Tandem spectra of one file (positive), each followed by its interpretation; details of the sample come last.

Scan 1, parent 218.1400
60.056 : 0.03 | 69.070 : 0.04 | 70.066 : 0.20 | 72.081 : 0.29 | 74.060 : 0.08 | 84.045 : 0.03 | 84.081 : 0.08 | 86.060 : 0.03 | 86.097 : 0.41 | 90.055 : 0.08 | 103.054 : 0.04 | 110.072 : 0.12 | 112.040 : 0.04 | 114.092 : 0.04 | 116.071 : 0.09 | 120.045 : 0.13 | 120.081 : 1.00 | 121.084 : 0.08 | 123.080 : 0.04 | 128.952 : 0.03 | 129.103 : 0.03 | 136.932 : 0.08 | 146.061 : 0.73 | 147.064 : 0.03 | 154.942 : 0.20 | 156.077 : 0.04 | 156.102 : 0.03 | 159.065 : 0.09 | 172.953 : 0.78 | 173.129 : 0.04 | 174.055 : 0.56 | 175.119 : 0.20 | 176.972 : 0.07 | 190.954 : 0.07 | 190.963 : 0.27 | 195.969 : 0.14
Ion formula probably C10H20NO4+. Much of the strong signal is not assigned to this ion. RT 1.5 min.

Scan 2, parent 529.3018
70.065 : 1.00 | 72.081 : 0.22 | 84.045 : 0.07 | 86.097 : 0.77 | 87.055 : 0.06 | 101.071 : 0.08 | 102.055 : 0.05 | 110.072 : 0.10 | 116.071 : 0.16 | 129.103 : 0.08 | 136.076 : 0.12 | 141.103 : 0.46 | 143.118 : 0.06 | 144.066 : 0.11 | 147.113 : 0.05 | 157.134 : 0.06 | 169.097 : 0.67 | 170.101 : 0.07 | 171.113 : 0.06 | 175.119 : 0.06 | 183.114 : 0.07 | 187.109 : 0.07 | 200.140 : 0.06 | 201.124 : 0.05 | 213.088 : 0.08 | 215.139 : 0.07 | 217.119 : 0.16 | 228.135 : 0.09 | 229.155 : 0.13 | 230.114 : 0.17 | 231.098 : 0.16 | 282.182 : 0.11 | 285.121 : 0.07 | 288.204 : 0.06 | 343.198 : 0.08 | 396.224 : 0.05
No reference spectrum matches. No confident formula. Low-mass fragments fit 171.113 C8H15N2O2+, 169.097 C8H13N2O2+, 144.066 C6H10NO3+, 143.118 C7H15N2O+, 141.103 C7H13N2O+, 136.076 C8H10NO+, 129.103 C6H13N2O+, 116.071 C5H10NO2+, 110.072 C5H8N3+, 102.055 C4H8NO2+, 101.071 C4H9N2O+, 87.055 C3H7N2O+, 86.097 C5H12N+, 84.045 C4H6NO+, 72.081 C4H10N+, 70.065 C4H8N+. RT 1.8 min.

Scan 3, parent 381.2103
70.065 : 0.16 [C4H8N+] | 72.081 : 0.12 [C4H10N+] | 74.060 : 0.03 | 84.045 : 0.03 | 84.081 : 0.05 [C5H10N+] | 86.097 : 0.31 [C5H12N+] | 110.072 : 0.42 [C5H8N3+] | 116.071 : 0.02 | 120.081 : 0.14 [C8H10N+] | 127.087 : 0.02 | 129.103 : 0.04 | 136.076 : 0.07 [C8H10NO+] | 138.067 : 0.04 [C6H8N3O+] | 151.048 : 0.10 [C5H8N2NaO2+] | 152.032 : 0.09 [C5H7NNaO3+] | 156.077 : 0.04 [C6H10N3O2+] | 164.071 : 0.03 | 169.059 : 0.33 [C5H10N2NaO3+] | 170.062 : 0.02 | 173.129 : 0.06 [C8H17N2O2+] | 178.134 : 0.09 [C10H16N3+] | 179.043 : 0.19 [C6H8N2NaO3+] | 180.027 : 0.07 [C6H7NNaO4+] | 182.082 : 0.05 [C9H12NO3+] | 201.124 : 0.03 | 223.156 : 0.26 [C11H19N4O+] | 229.155 : 0.04 [C11H21N2O3+] | 247.105 : 0.03 | 251.151 : 0.17 [C12H19N4O2+] | 264.132 : 0.09 [C11H19N3NaO3+] | 265.116 : 0.04 | 265.159 : 0.04 | 282.143 : 1.00 [C11H21N3NaO4+ (C5H9NO lost)] | 283.127 : 0.03 | 283.146 : 0.13 | 381.211 : 0.77 [precursor]
Ion formula probably C16H30N4NaO5+. A better scan would help confirm this. Estimated probability 0.70. RT 1.8 min.

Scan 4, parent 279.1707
86.097 : 0.15 [C5H12N+] | 104.107 : 0.20 [C5H14NO+] | 120.081 : 1.00 [C8H10N+] | 121.084 : 0.08 | 132.102 : 0.05 [C6H14NO2+] | 221.019 : 0.30 | 233.165 : 0.03 | 279.170 : 0.04 [precursor]
[M+H]+ of C15H22N2O3; a weak lead is H-Phe-Leu-OH, CC(C)CC(NC(=O)C(N)Cc1ccccc1)C(=O)O or something close to it. Likely class: Carboxylic acids and derivatives. Estimated probability 0.53. RT 2.1 min.

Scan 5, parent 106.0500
53.039 : 0.04 | 60.045 : 1.00 [C2H6NO+ (CH2O2 lost)] | 60.081 : 0.03 | 61.085 : 0.04 | 70.029 : 0.03 | 79.054 : 0.13 | 88.039 : 0.16 [C3H6NO2+ (H2O lost)]
[M+H]+ of C3H7NO3, probably SERINE, NC(CO)C(=O)O. Likely class: Carboxylic acids and derivatives. Estimated probability 0.84. RT 2.2 min.
Structure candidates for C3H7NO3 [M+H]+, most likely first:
  SERINE, NC(CO)C(=O)O, p=0.84
  not listed, p=0.16

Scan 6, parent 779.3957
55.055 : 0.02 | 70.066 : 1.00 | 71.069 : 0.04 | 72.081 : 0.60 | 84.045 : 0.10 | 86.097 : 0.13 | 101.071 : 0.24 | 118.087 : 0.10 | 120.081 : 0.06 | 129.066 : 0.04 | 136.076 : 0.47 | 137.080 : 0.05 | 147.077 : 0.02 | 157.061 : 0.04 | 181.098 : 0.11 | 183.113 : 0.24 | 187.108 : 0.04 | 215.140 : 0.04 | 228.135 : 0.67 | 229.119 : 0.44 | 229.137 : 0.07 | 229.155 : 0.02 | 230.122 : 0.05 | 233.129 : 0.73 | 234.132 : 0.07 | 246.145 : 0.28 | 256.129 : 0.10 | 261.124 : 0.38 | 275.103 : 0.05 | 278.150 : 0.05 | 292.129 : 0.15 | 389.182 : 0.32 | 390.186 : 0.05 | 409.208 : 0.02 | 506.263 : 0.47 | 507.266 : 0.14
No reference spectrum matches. No confident formula. Low-mass fragments fit 136.076 C8H10NO+, 120.081 C8H10N+, 118.087 C5H12NO2+, 101.071 C4H9N2O+, 86.097 C5H12N+, 84.045 C4H6NO+, 72.081 C4H10N+, 70.066 C4H8N+. RT 2.2 min.

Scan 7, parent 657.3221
70.065 : 1.00 [C4H8N+] | 71.069 : 0.05 | 72.081 : 0.30 [C4H10N+] | 84.045 : 0.09 [C4H6NO+] | 84.081 : 0.05 [C5H10N+] | 86.097 : 0.96 [C5H12N+] | 87.055 : 0.14 [C3H7N2O+] | 87.100 : 0.09 | 110.072 : 0.16 [C5H8N3+] | 120.081 : 0.14 [C8H10N+] | 129.103 : 0.09 [C6H13N2O+] | 136.076 : 0.26 [C8H10NO+] | 159.092 : 0.04 [C10H11N2+] | 173.092 : 0.04 [C7H13N2O3+] | 173.129 : 0.11 [C8H17N2O2+] | 183.150 : 0.12 [C10H19N2O+] | 185.129 : 0.04 [C9H17N2O2+] | 185.165 : 0.05 [C10H21N2O+] | 199.109 : 0.11 | 199.181 : 0.08 [C11H23N2O+] | 201.124 : 0.05 [C9H17N2O3+] | 202.083 : 0.04 [C7H12N3O4+] | 211.145 : 0.12 [C11H19N2O2+] | 213.160 : 0.05 [C11H21N2O2+] | 215.139 : 0.18 [C10H19N2O3+] | 216.098 : 0.09 [C8H14N3O4+] | 229.119 : 0.05 | 229.155 : 0.16 [C11H21N2O3+] | 230.114 : 0.18 [C9H16N3O4+] | 244.167 : 0.04 [C11H22N3O3+] | 274.153 : 0.06 | 336.154 : 0.05 [C14H23N3NaO5+] | 459.222 : 0.12 | 556.275 : 0.19 [C26H39N5NaO7+] | 595.322 : 0.09 [C29H44N6NaO6+ (CH2O3 lost)] | 657.323 : 0.46 [precursor]
Ion formula probably C30H46N6NaO9+. This ion alone may not settle the call. Estimated probability 0.78. RT 2.3 min.

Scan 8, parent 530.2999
70.065 : 1.00 [C4H8N+] | 71.069 : 0.06 | 72.081 : 0.25 [C4H10N+] | 86.097 : 0.26 [C5H12N+] | 110.072 : 0.06 [C5H8N3+] | 115.087 : 0.02 | 116.071 : 0.21 [C5H10NO2+] | 120.081 : 0.15 [C8H10N+] | 126.022 : 0.08 | 136.076 : 0.03 | 141.103 : 0.04 | 143.118 : 0.12 [C7H15N2O+] | 169.097 : 0.05 [C8H13N2O2+] | 171.113 : 0.08 [C8H15N2O2+] | 201.124 : 0.02 | 215.139 : 0.08 [C10H19N2O3+] | 216.143 : 0.04 | 217.134 : 0.64 [C13H17N2O+] | 218.138 : 0.10 | 245.129 : 0.48 [C14H17N2O2+] | 246.132 : 0.07 | 263.139 : 0.07 [C14H19N2O3+] | 268.166 : 0.06 [C13H22N3O3+] | 316.166 : 0.02 | 335.237 : 0.02 | 360.192 : 0.19 [C19H26N3O4+] | 361.195 : 0.04 | 387.240 : 0.03
Ion C27H40N5O6+, likely [M+H]+ of C27H39N5O6; structure open. Likely class: Polypeptides. Estimated probability 0.88. RT 2.4 min.
Structure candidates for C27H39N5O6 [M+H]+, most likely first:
  CC(NC(=O)C(N)C(C)C)C(=O)N1CCCC1C(=O)NC(Cc1ccccc1)C(=O)N1CCCC1C(=O)O, p=0.30
  not listed, p=0.70

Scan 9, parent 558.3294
70.065 : 0.99 [C4H8N+] | 71.069 : 0.05 | 72.081 : 0.16 [C4H10N+] | 86.097 : 0.37 [C5H12N+] | 98.060 : 0.06 [C5H8NO+] | 110.072 : 0.02 | 120.081 : 0.07 [C8H10N+] | 124.076 : 0.02 | 126.055 : 0.12 [C6H8NO2+] | 136.076 : 0.03 | 166.087 : 0.04 [C9H12NO2+] | 167.118 : 0.03 | 171.149 : 0.08 [C9H19N2O+] | 173.129 : 0.03 | 187.108 : 0.08 [C8H15N2O3+] | 195.114 : 0.06 [C10H15N2O2+] | 199.145 : 0.05 [C10H19N2O2+] | 199.181 : 0.04 [C11H23N2O+] | 201.124 : 0.03 | 210.113 : 0.02 | 213.124 : 0.03 | 215.139 : 0.05 [C10H19N2O3+] | 227.176 : 0.04 [C12H23N2O2+] | 261.160 : 0.02 | 263.139 : 0.68 [C14H19N2O3+] | 264.143 : 0.11 | 296.197 : 0.02 | 360.192 : 1.00 [C19H26N3O4+] | 361.196 : 0.23
[M+H]+ of C29H43N5O6; probably CC(C)C(N)C(=O)NC(C(=O)N1CCCC1C(=O)N1CCCC1C(=O)NC(Cc1ccccc1)C(=O)O)C(C)C or a near isomer. Likely class: Polypeptides. Estimated probability 0.77. RT 2.7 min.
Structure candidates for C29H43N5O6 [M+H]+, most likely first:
  CC(C)C(N)C(=O)NC(C(=O)N1CCCC1C(=O)N1CCCC1C(=O)NC(Cc1ccccc1)C(=O)O)C(C)C, p=0.77
  not listed, p=0.23

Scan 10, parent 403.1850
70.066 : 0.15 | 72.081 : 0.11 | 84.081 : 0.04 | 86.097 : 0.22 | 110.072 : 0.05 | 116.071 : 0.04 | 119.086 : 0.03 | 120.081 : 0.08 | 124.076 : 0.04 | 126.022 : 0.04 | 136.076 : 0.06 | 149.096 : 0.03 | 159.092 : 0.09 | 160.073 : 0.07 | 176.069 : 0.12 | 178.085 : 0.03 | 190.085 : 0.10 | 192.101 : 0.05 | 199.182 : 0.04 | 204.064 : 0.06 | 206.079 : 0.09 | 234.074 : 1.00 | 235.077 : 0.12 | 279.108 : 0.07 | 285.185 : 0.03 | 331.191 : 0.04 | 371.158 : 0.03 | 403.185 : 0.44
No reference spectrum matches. No confident formula. Low-mass fragments fit 159.092 C10H11N2+, 136.076 C8H10NO+, 120.081 C8H10N+, 86.097 C5H12N+, 72.081 C4H10N+, 70.066 C4H8N+. RT 2.7 min.

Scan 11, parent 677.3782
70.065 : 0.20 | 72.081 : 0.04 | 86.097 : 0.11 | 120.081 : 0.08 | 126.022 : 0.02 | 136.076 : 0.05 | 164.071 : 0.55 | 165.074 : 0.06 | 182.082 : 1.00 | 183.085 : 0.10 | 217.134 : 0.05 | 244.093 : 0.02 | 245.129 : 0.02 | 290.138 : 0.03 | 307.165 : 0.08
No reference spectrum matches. No confident formula. Low-mass fragments fit 120.081 C8H10N+, 86.097 C5H12N+, 70.065 C4H8N+. RT 2.8 min.

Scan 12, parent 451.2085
70.066 : 0.16 [C4H8N+] | 72.081 : 0.31 [C4H10N+] | 81.070 : 0.26 [C6H9+] | 86.097 : 0.35 [C5H12N+] | 93.070 : 0.12 [C7H9+] | 95.086 : 0.16 [C7H11+] | 99.081 : 0.20 [C6H11O+] | 105.070 : 0.11 [C8H9+] | 107.086 : 0.16 [C8H11+] | 109.102 : 0.20 [C8H13+] | 119.086 : 0.09 [C9H11+] | 120.081 : 0.17 [C8H10N+] | 121.102 : 0.13 [C9H13+] | 126.022 : 0.32 | 127.087 : 0.19 [C6H11N2O+] | 135.117 : 0.13 [C10H15+] | 136.076 : 0.10 [C8H10NO+] | 147.117 : 0.24 [C11H15+] | 149.133 : 0.11 [C11H17+] | 161.133 : 0.14 [C12H17+] | 166.087 : 0.14 [C9H12NO2+] | 206.082 : 0.10 [C11H12NO3+] | 216.102 : 0.23 [C13H14NO2+] | 236.092 : 0.11 [C12H14NO4+] | 240.106 : 0.13 | 244.097 : 0.12 [C14H14NO3+] | 262.108 : 0.16 [C14H16NO4+] | 271.207 : 0.12 [C19H27O+] | 287.201 : 0.09 [C19H27O2+] | 290.102 : 0.26 [C15H16NO5+] | 296.114 : 0.13 [C14H18NO6+] | 308.113 : 1.00 [C15H18NO6+] | 309.116 : 0.19 | 415.321 : 0.09 | 433.332 : 0.29 | 434.335 : 0.13
Ion formula probably C22H31N2O8+. A better scan would help confirm this. Estimated probability 0.81. RT 3.1 min.

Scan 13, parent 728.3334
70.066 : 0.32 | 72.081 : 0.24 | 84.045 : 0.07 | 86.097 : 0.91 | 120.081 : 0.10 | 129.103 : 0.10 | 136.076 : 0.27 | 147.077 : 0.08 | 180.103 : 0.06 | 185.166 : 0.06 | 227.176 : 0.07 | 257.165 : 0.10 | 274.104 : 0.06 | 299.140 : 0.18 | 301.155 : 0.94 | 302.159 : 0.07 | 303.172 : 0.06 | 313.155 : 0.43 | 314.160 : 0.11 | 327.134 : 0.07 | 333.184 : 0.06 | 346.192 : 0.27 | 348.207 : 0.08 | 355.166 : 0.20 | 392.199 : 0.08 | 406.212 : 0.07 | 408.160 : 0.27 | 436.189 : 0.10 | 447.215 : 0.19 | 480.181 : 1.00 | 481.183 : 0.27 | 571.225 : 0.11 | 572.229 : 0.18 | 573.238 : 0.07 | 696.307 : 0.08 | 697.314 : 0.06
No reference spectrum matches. No confident formula. Low-mass fragments fit 147.077 C5H11N2O3+, 136.076 C8H10NO+, 129.103 C6H13N2O+, 120.081 C8H10N+, 86.097 C5H12N+, 84.045 C4H6NO+, 72.081 C4H10N+, 70.066 C4H8N+. RT 3.1 min.

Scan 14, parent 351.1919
95.086 : 0.11 [C7H11+] | 107.086 : 0.10 [C8H11+] | 109.102 : 0.08 [C8H13+] | 119.086 : 0.05 [C9H11+] | 121.102 : 0.05 [C9H13+] | 124.076 : 0.09 [C7H10NO+] | 126.023 : 0.07 | 126.092 : 0.05 [C7H12NO+] | 136.076 : 0.13 [C8H10NO+] | 138.092 : 0.12 [C8H12NO+] | 147.117 : 0.05 [C11H15+] | 148.076 : 0.48 [C9H10NO+] | 149.079 : 0.05 | 153.091 : 0.05 [C9H13O2+] | 164.071 : 0.44 [C9H10NO2+] | 165.074 : 0.05 | 166.087 : 1.00 [C9H12NO2+] | 167.090 : 0.10 | 167.107 : 0.08 [C10H15O2+] | 193.123 : 0.05 [C12H17O2+] | 194.082 : 0.11 [C10H12NO3+] | 196.098 : 0.28 [C10H14NO3+] | 208.098 : 0.12 [C11H14NO3+] | 226.054 : 0.08 | 226.108 : 0.06 [C11H16NO4+] | 231.150 : 0.12 [C14H19N2O+] | 241.195 : 0.06 | 259.206 : 0.14 | 271.206 : 0.05 | 273.160 : 0.20 [C16H21N2O2+ (C2H6O3 lost)] | 287.201 : 0.11 | 291.171 : 0.15 [C16H23N2O3+ (C2H4O2 lost)] | 301.156 : 0.06 [C17H21N2O3+ (CH6O2 lost)] | 305.212 : 0.28 | 315.197 : 0.05 | 319.166 : 0.06 [C17H23N2O4+ (CH4O lost)]
Ion formula probably C18H27N2O5+. Estimated probability 0.69. RT 3.1 min.

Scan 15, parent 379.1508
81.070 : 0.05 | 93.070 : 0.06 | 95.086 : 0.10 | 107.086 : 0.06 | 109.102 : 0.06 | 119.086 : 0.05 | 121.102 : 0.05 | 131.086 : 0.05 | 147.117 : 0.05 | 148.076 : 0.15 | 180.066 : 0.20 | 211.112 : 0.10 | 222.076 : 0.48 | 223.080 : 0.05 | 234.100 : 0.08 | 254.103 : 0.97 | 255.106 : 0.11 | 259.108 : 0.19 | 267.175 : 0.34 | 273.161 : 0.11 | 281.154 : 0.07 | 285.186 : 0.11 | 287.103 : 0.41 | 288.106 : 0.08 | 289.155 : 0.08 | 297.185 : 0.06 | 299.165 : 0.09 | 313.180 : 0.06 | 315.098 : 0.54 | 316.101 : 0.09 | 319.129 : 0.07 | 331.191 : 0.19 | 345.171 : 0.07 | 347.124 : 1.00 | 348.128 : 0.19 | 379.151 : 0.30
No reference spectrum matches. Tentative formulas, best first: C18H23N2O7+ (score 0.69, explains 68%). If right, neutral C18H22N2O7, [M+H]+. Under C18H23N2O7+: peaks explained: 347.124 C17H19N2O6+, 319.129 C16H19N2O5+, 315.098 C16H15N2O5+, 289.155 C16H21N2O3+, 287.103 C15H15N2O4+, 273.161 C16H21N2O2+, 259.108 C14H15N2O3+, 254.103 C12H16NO5+, 222.076 C11H12NO4+, 211.112 C15H15O+, 180.066 C9H10NO3+, 148.076 C9H10NO+, 147.117 C11H15+, 131.086 C10H11+, 121.102 C9H13+, 119.086 C9H11+, 109.102 C8H13+, 107.086 C8H11+, 95.086 C7H11+, 93.070 C7H9+, 81.070 C6H9+. Mass differences fit CH4O to 347.124. RT 3.4 min.

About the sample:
Sample origin: Mus musculus
Instrument: Q-Exactive
Sample: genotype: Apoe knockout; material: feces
Project: ApoEKO IHC mousegut
